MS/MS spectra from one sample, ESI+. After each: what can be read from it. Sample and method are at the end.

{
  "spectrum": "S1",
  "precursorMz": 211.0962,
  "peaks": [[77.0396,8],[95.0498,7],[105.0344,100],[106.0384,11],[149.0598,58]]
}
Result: [M+H]+ of C11H14O4, probably 2-(2-Hydroxyethoxy)ethyl benzoate, O=C(OCCOCCO)c1ccccc1. Class: Benzene and substituted derivatives. Retention time: 5 s.
Structure candidates for C11H14O4 [M+H]+, most likely first: 2-(2-Hydroxyethoxy)ethyl benzoate, O=C(OCCOCCO)c1ccccc1: 75%; none of these: 25%
Peak formulas, by exact mass: m/z 149.0598 C9H9O2+; m/z 105.0344 C7H5O+ benzoyl; m/z 95.0498 C6H7O+; m/z 77.0396 C6H5+ phenyl

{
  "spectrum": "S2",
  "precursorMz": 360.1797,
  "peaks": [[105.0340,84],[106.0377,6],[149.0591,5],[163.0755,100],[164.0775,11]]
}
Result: Tentatively Di(propylene glycol) dibenzoate, CC(COCC(C)OC(=O)c1ccccc1)OC(=O)c1ccccc1 (C20H22O5, [M+NH4]+). Class: Benzene and substituted derivatives. Retention time: 6 s.
Structure candidates for C20H22O5 [M+NH4]+, most likely first: Di(propylene glycol) dibenzoate, CC(COCC(C)OC(=O)c1ccccc1)OC(=O)c1ccccc1: 63%; 2-(2-benzoyloxypropoxy)propyl benzoate, CC(COC(=O)c1ccccc1)OCC(C)OC(=O)c1ccccc1: 14%; 2-(1-benzoyloxypropan-2-yloxy)propyl benzoate, CC(COC(=O)c1ccccc1)OC(C)COC(=O)c1ccccc1: 6%; 3-(3-benzoyloxypropoxy)propyl benzoate, O=C(OCCCOCCCOC(=O)c1ccccc1)c1ccccc1: 4%; none of these: 13%
Peak formulas, by exact mass: m/z 163.0755 C10H11O2+; m/z 149.0591 C9H9O2+; m/z 105.0340 C7H5O+

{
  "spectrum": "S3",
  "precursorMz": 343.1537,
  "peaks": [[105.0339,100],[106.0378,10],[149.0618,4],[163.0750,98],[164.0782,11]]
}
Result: Tentatively Di(propylene glycol) dibenzoate, CC(COCC(C)OC(=O)c1ccccc1)OC(=O)c1ccccc1 (C20H22O5, [M+H]+). Retention time: 7 s.
Structure candidates for C20H22O5 [M+H]+, most likely first: Di(propylene glycol) dibenzoate, CC(COCC(C)OC(=O)c1ccccc1)OC(=O)c1ccccc1: 61%; 2-(2-benzoyloxypropoxy)propyl benzoate, CC(COC(=O)c1ccccc1)OCC(C)OC(=O)c1ccccc1: 11%; 3-(3-benzoyloxypropoxy)propyl benzoate, O=C(OCCCOCCCOC(=O)c1ccccc1)c1ccccc1: 10%; 2-(1-benzoyloxypropan-2-yloxy)propyl benzoate, CC(COC(=O)c1ccccc1)OC(C)COC(=O)c1ccccc1: 9%; none of these: 9%
Peak formulas, by exact mass: m/z 163.0750 C10H11O2+; m/z 105.0339 C7H5O+

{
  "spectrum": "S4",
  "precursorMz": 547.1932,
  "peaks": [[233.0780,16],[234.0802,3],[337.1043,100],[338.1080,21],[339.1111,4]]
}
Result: Formula candidates: C26H31N2O11+ 0.10. Retention time: 11 s.

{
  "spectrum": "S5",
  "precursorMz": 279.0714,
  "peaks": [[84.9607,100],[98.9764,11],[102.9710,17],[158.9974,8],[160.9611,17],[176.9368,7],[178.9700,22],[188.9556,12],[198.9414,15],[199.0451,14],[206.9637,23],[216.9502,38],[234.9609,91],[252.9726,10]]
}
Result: Likely metal adduct ion. Retention time: 13 s.

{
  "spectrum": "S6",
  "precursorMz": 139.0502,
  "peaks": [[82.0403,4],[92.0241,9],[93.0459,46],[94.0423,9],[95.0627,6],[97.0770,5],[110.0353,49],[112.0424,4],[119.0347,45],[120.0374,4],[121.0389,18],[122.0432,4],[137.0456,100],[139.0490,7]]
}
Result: Ion C6H7N2O2+, likely [M+H]+ of C6H6N2O2; structure open. Some main peaks are unassigned, so the spectrum may be mixed. Retention time: 21 s.

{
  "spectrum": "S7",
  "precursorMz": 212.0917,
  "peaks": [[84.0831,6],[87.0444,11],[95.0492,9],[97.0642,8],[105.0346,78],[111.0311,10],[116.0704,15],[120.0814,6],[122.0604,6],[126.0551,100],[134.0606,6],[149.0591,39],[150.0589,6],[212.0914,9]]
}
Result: The ion is C10H14NO4+. This scan alone may not settle the call. Retention time: 25 s.
Structure candidates for C10H13NO4 [M+H]+, most likely first: 4-(3-hydroxy-2-methyl-4-oxo-1-pyridinyl)butanoic acid, Cc1c(O)c(=O)ccn1CCCC(=O)O: 24%; none of these: 76%
Peak formulas, by exact mass: m/z 212.0914 C10H14NO4+ (precursor); m/z 149.0591 C9H9O2+; m/z 134.0606 C8H8NO+; m/z 126.0551 C6H8NO2+; m/z 122.0604 C7H8NO+; m/z 120.0814 C8H10N+; m/z 116.0704 C5H10NO2+; m/z 105.0346 C7H5O+; m/z 97.0642 C6H9O+; m/z 95.0492 C6H7O+; m/z 87.0444 C4H7O2+; m/z 84.0831 C5H10N+

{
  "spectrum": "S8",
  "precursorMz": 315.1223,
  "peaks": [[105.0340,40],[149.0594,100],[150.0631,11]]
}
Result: [M+H]+ of C18H18O5, probably Diethylene glycol dibenzoate, O=C(OCCOCCOC(=O)c1ccccc1)c1ccccc1. This scan alone may not settle the call. Retention time: 36 s.
Structure candidates for C18H18O5 [M+H]+, most likely first: Diethylene glycol dibenzoate, O=C(OCCOCCOC(=O)c1ccccc1)c1ccccc1: 83%; none of these: 17%
Peak formulas, by exact mass: m/z 149.0594 C9H9O2+; m/z 105.0340 C7H5O+ benzoyl

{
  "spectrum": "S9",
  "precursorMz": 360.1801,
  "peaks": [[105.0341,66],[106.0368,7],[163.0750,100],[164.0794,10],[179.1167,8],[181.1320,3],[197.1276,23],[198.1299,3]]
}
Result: Tentatively Di(propylene glycol) dibenzoate, CC(COCC(C)OC(=O)c1ccccc1)OC(=O)c1ccccc1 (C20H22O5, [M+NH4]+). Retention time: 40 s.
Structure candidates for C20H22O5 [M+NH4]+, most likely first: Di(propylene glycol) dibenzoate, CC(COCC(C)OC(=O)c1ccccc1)OC(=O)c1ccccc1: 61%; 2-(2-benzoyloxypropoxy)propyl benzoate, CC(COC(=O)c1ccccc1)OCC(C)OC(=O)c1ccccc1: 14%; 2-(1-benzoyloxypropan-2-yloxy)propyl benzoate, CC(COC(=O)c1ccccc1)OC(C)COC(=O)c1ccccc1: 6%; 3-(3-benzoyloxypropoxy)propyl benzoate, O=C(OCCCOCCCOC(=O)c1ccccc1)c1ccccc1: 4%; none of these: 15%
Peak formulas, by exact mass: m/z 163.0750 C10H11O2+; m/z 105.0341 C7H5O+

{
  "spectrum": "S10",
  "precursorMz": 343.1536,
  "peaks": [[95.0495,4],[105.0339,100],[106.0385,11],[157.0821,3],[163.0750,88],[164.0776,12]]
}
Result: Tentatively Di(propylene glycol) dibenzoate, CC(COCC(C)OC(=O)c1ccccc1)OC(=O)c1ccccc1 (C20H22O5, [M+H]+). Retention time: 42 s.
Structure candidates for C20H22O5 [M+H]+, most likely first: Di(propylene glycol) dibenzoate, CC(COCC(C)OC(=O)c1ccccc1)OC(=O)c1ccccc1: 60%; 2-(2-benzoyloxypropoxy)propyl benzoate, CC(COC(=O)c1ccccc1)OCC(C)OC(=O)c1ccccc1: 11%; 3-(3-benzoyloxypropoxy)propyl benzoate, O=C(OCCCOCCCOC(=O)c1ccccc1)c1ccccc1: 10%; 2-(1-benzoyloxypropan-2-yloxy)propyl benzoate, CC(COC(=O)c1ccccc1)OC(C)COC(=O)c1ccccc1: 9%; none of these: 10%
Peak formulas, by exact mass: m/z 163.0750 C10H11O2+; m/z 105.0339 C7H5O+

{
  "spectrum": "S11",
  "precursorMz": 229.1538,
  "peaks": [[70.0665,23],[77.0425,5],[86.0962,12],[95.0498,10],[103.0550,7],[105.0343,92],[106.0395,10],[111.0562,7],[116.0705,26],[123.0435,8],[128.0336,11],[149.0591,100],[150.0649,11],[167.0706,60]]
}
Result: Best ion formula, uncertain: C11H21N2O3+. Some main peaks are unassigned, so the spectrum may be mixed. Retention time: 51 s.

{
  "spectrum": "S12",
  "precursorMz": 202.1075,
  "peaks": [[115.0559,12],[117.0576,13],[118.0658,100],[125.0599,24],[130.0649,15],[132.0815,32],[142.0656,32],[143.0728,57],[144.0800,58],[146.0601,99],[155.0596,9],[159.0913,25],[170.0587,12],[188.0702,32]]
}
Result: Formula candidates: C9H16NO4+ 0.59. Under C9H16NO4+: fragment formulas: 143.0728 C7H11O3+, 130.0649 C9H8N+, 125.0599 C7H9O2+, 118.0658 C8H8N+. Retention time: 55 s.

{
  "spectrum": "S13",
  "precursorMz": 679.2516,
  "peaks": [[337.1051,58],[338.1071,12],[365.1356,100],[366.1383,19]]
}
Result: Formula candidates: C33H44O13P+ 0.19; C29H43O18+ 0.09. Retention time: 59 s.

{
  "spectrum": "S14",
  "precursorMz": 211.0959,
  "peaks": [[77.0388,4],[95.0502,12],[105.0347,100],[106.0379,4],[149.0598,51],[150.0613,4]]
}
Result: [M+H]+ of C11H14O4, probably 2-(2-Hydroxyethoxy)ethyl benzoate, O=C(OCCOCCO)c1ccccc1. Retention time: 71 s.
Structure candidates for C11H14O4 [M+H]+, most likely first: 2-(2-Hydroxyethoxy)ethyl benzoate, O=C(OCCOCCO)c1ccccc1: 75%; none of these: 25%
Peak formulas, by exact mass: m/z 149.0598 C9H9O2+; m/z 105.0347 C7H5O+ benzoyl; m/z 95.0502 C6H7O+

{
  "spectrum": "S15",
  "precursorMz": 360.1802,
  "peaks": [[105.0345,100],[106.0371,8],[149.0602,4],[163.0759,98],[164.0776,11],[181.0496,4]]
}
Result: Tentatively Di(propylene glycol) dibenzoate, CC(COCC(C)OC(=O)c1ccccc1)OC(=O)c1ccccc1 (C20H22O5, [M+NH4]+). Retention time: 71 s.
Structure candidates for C20H22O5 [M+NH4]+, most likely first: Di(propylene glycol) dibenzoate, CC(COCC(C)OC(=O)c1ccccc1)OC(=O)c1ccccc1: 63%; 2-(2-benzoyloxypropoxy)propyl benzoate, CC(COC(=O)c1ccccc1)OCC(C)OC(=O)c1ccccc1: 14%; 2-(1-benzoyloxypropan-2-yloxy)propyl benzoate, CC(COC(=O)c1ccccc1)OC(C)COC(=O)c1ccccc1: 6%; 3-(3-benzoyloxypropoxy)propyl benzoate, O=C(OCCCOCCCOC(=O)c1ccccc1)c1ccccc1: 4%; none of these: 13%
Peak formulas, by exact mass: m/z 163.0759 C10H11O2+; m/z 149.0602 C9H9O2+; m/z 105.0345 C7H5O+

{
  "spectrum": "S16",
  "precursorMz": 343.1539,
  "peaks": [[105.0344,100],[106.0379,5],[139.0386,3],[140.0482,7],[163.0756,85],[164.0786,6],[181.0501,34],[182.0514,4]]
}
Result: Tentatively Di(propylene glycol) dibenzoate, CC(COCC(C)OC(=O)c1ccccc1)OC(=O)c1ccccc1 (C20H22O5, [M+H]+). Class: Benzene and substituted derivatives. Retention time: 102 s.
Structure candidates for C20H22O5 [M+H]+, most likely first: Di(propylene glycol) dibenzoate, CC(COCC(C)OC(=O)c1ccccc1)OC(=O)c1ccccc1: 59%; 2-(2-benzoyloxypropoxy)propyl benzoate, CC(COC(=O)c1ccccc1)OCC(C)OC(=O)c1ccccc1: 11%; 3-(3-benzoyloxypropoxy)propyl benzoate, O=C(OCCCOCCCOC(=O)c1ccccc1)c1ccccc1: 10%; 2-(1-benzoyloxypropan-2-yloxy)propyl benzoate, CC(COC(=O)c1ccccc1)OC(C)COC(=O)c1ccccc1: 9%; none of these: 11%
Peak formulas, by exact mass: m/z 181.0501 C9H9O4+; m/z 163.0756 C10H11O2+; m/z 105.0344 C7H5O+

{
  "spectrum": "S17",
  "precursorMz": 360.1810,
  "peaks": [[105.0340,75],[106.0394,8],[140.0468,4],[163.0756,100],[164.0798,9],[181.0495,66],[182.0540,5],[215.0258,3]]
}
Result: Tentatively Di(propylene glycol) dibenzoate, CC(COCC(C)OC(=O)c1ccccc1)OC(=O)c1ccccc1 (C20H22O5, [M+NH4]+). Retention time: 104 s.
Structure candidates for C20H22O5 [M+NH4]+, most likely first: Di(propylene glycol) dibenzoate, CC(COCC(C)OC(=O)c1ccccc1)OC(=O)c1ccccc1: 60%; 2-(2-benzoyloxypropoxy)propyl benzoate, CC(COC(=O)c1ccccc1)OCC(C)OC(=O)c1ccccc1: 14%; 2-(1-benzoyloxypropan-2-yloxy)propyl benzoate, CC(COC(=O)c1ccccc1)OC(C)COC(=O)c1ccccc1: 6%; 3-(3-benzoyloxypropoxy)propyl benzoate, O=C(OCCCOCCCOC(=O)c1ccccc1)c1ccccc1: 4%; none of these: 16%
Peak formulas, by exact mass: m/z 181.0495 C9H9O4+; m/z 163.0756 C10H11O2+; m/z 105.0340 C7H5O+

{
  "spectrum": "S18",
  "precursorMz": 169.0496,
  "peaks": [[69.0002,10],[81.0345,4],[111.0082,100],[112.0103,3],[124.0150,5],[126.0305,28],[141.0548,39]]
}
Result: Tentatively 2,6-Dimethoxyquinone, COC1=CC(=O)C=C(OC)C1=O (C8H8O4, [M+H]+). Retention time: 108 s.
Structure candidates for C8H8O4 [M+H]+, most likely first: 2,6-Dimethoxyquinone, COC1=CC(=O)C=C(OC)C1=O: 60%; 2,5-Dimethoxy-1,4-benzoquinone, COC1=CC(=O)C(OC)=CC1=O: 14%; 4,5-dimethoxycyclohexa-3,5-diene-1,2-dione, COC1=CC(=O)C(=O)C=C1OC: 5%; 3,5-dimethoxycyclohexa-3,5-diene-1,2-dione, COC1=CC(=O)C(=O)C(OC)=C1: 4%; none of these: 17%
Peak formulas, by exact mass: m/z 141.0548 C7H9O3+; m/z 111.0082 C5H3O3+; m/z 81.0345 C5H5O+

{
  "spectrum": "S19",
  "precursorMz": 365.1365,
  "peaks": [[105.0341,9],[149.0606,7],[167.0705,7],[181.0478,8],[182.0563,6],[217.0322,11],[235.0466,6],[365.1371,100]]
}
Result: Best ion formula, uncertain: C20H22NaO5+. This scan alone may not settle the call. Retention time: 111 s.
Peak formulas, by exact mass: m/z 365.1371 C20H22NaO5+ (precursor); m/z 181.0478 C7H10NaO4+; m/z 149.0606 C9H9O2+; m/z 105.0341 C7H5O+

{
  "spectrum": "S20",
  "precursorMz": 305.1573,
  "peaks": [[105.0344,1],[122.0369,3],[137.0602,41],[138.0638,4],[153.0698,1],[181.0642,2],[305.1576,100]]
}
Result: [M+Na]+ of C12H26O7, probably Hexaethylene glycol, OCCOCCOCCOCCOCCOCCO. Another ion of the same compound would help confirm this. Retention time: 123 s.
Peak formulas, by exact mass: m/z 305.1576 C12H26NaO7+ (precursor); m/z 137.0602 C8H9O2+

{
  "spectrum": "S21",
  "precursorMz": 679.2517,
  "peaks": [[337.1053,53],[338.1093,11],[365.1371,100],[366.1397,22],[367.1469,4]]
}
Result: Formula candidates: C40H39O10+ 0.12. Retention time: 125 s.

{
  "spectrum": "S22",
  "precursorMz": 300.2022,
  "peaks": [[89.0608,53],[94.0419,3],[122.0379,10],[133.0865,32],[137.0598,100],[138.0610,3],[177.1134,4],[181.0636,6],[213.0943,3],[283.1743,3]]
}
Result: [M+NH4]+ of C12H26O7, probably Hexaethylene glycol, OCCOCCOCCOCCOCCOCCO. Retention time: 126 s.
Structure candidates for C12H26O7 [M+NH4]+, most likely first: Hexaethylene glycol, OCCOCCOCCOCCOCCOCCO: 85%; none of these: 15%
Peak formulas, by exact mass: m/z 137.0598 C8H9O2+; m/z 133.0865 C6H13O3+; m/z 89.0608 C4H9O2+

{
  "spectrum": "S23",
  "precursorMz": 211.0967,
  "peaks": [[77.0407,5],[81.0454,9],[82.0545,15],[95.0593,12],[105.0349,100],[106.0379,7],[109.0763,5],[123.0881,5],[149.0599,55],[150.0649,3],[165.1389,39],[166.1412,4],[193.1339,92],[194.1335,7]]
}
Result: Tentatively 2-(2-Hydroxyethoxy)ethyl benzoate, O=C(OCCOCCO)c1ccccc1 (C11H14O4, [M+H]+). Retention time: 133 s.

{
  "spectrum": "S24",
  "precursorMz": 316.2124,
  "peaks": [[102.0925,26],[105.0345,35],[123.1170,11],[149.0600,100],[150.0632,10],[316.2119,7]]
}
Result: Ion C16H30NO5+, likely [M+H]+ of C16H29NO5; structure open. This scan alone may not settle the call. Retention time: 141 s.
Structure candidates for C16H29NO5 [M+H]+, most likely first: COC(=O)CCC(=O)OCCN1C(C)(C)CC(O)CC1(C)C: 9%; CC1(C)CC(OC(=O)CCCC(=O)O)CC(C)(C)N1CCO (in silico): 3%; none of these: 88%
Peak formulas, by exact mass: m/z 316.2119 C16H30NO5+ (precursor); m/z 149.0600 C9H9O2+; m/z 123.1170 C9H15+; m/z 105.0345 C7H5O+; m/z 102.0925 C5H12NO+

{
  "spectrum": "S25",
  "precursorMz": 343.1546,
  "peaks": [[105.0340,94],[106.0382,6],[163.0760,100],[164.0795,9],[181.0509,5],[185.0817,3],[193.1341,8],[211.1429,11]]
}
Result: Tentatively Di(propylene glycol) dibenzoate, CC(COCC(C)OC(=O)c1ccccc1)OC(=O)c1ccccc1 (C20H22O5, [M+H]+). Retention time: 144 s.
Structure candidates for C20H22O5 [M+H]+, most likely first: Di(propylene glycol) dibenzoate, CC(COCC(C)OC(=O)c1ccccc1)OC(=O)c1ccccc1: 59%; 2-(2-benzoyloxypropoxy)propyl benzoate, CC(COC(=O)c1ccccc1)OCC(C)OC(=O)c1ccccc1: 11%; 3-(3-benzoyloxypropoxy)propyl benzoate, O=C(OCCCOCCCOC(=O)c1ccccc1)c1ccccc1: 10%; 2-(1-benzoyloxypropan-2-yloxy)propyl benzoate, CC(COC(=O)c1ccccc1)OC(C)COC(=O)c1ccccc1: 9%; none of these: 11%
Peak formulas, by exact mass: m/z 181.0509 C9H9O4+; m/z 163.0760 C10H11O2+; m/z 105.0340 C7H5O+

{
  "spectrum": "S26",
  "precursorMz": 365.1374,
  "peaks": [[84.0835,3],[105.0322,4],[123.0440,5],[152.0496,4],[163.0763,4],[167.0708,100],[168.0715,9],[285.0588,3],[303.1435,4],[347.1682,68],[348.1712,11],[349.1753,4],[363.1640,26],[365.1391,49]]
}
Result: Best ion formula, uncertain: C20H22NaO5+. Another ion of the same compound would help confirm this. Retention time: 145 s.

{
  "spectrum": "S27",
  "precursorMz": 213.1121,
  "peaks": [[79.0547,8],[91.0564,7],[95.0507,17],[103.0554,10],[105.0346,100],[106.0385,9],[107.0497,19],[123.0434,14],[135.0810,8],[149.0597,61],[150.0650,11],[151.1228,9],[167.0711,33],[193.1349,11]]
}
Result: Ion C11H17O4+, likely [M+H]+ of C11H16O4; structure open. Retention time: 147 s.
Structure candidates for C11H16O4 [M+H]+, most likely first: 4-(3-hydroxypropyl)-2,6-dimethoxyphenol, COc1cc(CCCO)cc(OC)c1O: 11%; 2-[2-hydroxyethoxy(phenyl)methoxy]ethanol, OCCOC(OCCO)c1ccccc1: 4%; none of these: 85%
Peak formulas, by exact mass: m/z 167.0711 C9H11O3+; m/z 149.0597 C9H9O2+; m/z 135.0810 C9H11O+; m/z 123.0434 C7H7O2+; m/z 107.0497 C7H7O+; m/z 105.0346 C7H5O+; m/z 103.0554 C8H7+; m/z 95.0507 C6H7O+; m/z 91.0564 C7H7+; m/z 79.0547 C6H7+

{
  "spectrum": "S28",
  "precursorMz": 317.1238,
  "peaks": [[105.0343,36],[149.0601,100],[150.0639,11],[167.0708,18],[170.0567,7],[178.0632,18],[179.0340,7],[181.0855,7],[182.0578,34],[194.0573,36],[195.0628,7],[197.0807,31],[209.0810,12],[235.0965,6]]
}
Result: Best ion formula, uncertain: C14H21O8+. This spectrum alone may not be enough to confirm it. Retention time: 149 s.
Peak formulas, by exact mass: m/z 235.0965 C13H15O4+; m/z 209.0810 C11H13O4+; m/z 197.0807 C10H13O4+; m/z 181.0855 C10H13O3+; m/z 167.0708 C9H11O3+; m/z 149.0601 C9H9O2+; m/z 105.0343 C7H5O+

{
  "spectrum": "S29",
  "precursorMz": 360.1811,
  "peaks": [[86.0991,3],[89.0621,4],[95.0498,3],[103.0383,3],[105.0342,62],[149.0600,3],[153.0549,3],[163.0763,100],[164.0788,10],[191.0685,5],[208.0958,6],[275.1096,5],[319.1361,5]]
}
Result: Tentatively Di(propylene glycol) dibenzoate, CC(COCC(C)OC(=O)c1ccccc1)OC(=O)c1ccccc1 (C20H22O5, [M+NH4]+). Class: Benzene and substituted derivatives. Retention time: 153 s.
Structure candidates for C20H22O5 [M+NH4]+, most likely first: Di(propylene glycol) dibenzoate, CC(COCC(C)OC(=O)c1ccccc1)OC(=O)c1ccccc1: 61%; 2-(2-benzoyloxypropoxy)propyl benzoate, CC(COC(=O)c1ccccc1)OCC(C)OC(=O)c1ccccc1: 14%; 2-(1-benzoyloxypropan-2-yloxy)propyl benzoate, CC(COC(=O)c1ccccc1)OC(C)COC(=O)c1ccccc1: 6%; 3-(3-benzoyloxypropoxy)propyl benzoate, O=C(OCCCOCCCOC(=O)c1ccccc1)c1ccccc1: 4%; none of these: 15%
Peak formulas, by exact mass: m/z 275.1096 C19H15O2+; m/z 208.0958 C11H14NO3+; m/z 163.0763 C10H11O2+; m/z 105.0342 C7H5O+

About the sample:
Source: Homo sapiens
Instrument: maXis
Preparation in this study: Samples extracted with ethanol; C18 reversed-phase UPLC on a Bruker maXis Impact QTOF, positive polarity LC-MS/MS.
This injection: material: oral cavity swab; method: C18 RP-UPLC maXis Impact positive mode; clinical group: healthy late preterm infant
Tags: SEED, untargeted metabolomics, skin, fecal, oral
